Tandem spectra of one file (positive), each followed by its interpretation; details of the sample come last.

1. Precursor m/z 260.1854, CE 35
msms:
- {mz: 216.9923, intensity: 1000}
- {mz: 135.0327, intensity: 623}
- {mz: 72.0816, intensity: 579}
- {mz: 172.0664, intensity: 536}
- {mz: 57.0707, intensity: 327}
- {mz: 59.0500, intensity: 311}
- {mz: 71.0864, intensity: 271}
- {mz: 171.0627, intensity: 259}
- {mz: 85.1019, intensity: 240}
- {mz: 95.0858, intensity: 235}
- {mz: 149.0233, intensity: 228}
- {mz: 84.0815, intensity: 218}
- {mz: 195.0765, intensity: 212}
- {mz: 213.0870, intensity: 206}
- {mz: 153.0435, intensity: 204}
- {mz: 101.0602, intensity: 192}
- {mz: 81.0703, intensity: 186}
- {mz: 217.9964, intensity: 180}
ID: Tentative composition C13H26NO4+. The spectrum may be mixed. RT = 10 s

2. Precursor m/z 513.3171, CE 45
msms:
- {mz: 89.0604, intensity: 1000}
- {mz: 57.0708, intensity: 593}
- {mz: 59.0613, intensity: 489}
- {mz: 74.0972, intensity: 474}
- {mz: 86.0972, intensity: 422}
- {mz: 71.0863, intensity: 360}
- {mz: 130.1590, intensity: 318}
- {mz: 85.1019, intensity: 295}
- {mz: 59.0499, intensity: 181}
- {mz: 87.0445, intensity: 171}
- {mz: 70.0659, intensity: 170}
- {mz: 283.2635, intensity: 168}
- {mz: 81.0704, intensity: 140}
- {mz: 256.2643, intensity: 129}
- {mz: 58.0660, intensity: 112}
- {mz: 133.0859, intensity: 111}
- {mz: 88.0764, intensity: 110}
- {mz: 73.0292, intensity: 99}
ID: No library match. No confident formula. By mass alone: 130.1590 C8H20N+, 87.0445 C4H7O2+, 81.0704 C6H9+. RT = 4 s

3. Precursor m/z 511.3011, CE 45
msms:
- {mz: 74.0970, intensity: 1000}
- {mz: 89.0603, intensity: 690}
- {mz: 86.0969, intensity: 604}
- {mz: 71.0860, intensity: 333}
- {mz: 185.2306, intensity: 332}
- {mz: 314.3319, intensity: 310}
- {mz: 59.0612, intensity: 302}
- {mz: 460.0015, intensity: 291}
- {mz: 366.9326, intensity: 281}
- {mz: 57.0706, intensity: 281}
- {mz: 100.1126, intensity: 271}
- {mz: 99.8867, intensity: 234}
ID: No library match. Candidate ion formulas, none certain: C26H43N2O8+ (50% of fragment height). By mass alone: 89.0603 C4H9O2+, 86.0969 C5H12N+, 74.0970 C4H12N+. Possible markers: 89.0603 (polyethylene glycol unit), 86.0969 (leucine or isoleucine immonium). RT = 2 s

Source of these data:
Sample origin: Homo sapiens
Mass spectrometer: Thermo LTQ XL
Preparation in this study: Tissue homogenized in 80% methanol, then dichloromethane/methanol (3:1) for lipids; dried extract. UPLC on C18 (50 x 2.1 mm, 1.7 um) with HRMS on Thermo LTQ XL, positive and negative modes.
Sample: material: lung tissue; chromatography: Reversed phase; ACQUITY UPLC BEH C18 (50 x 2.1mm,1.7um)
Dataset: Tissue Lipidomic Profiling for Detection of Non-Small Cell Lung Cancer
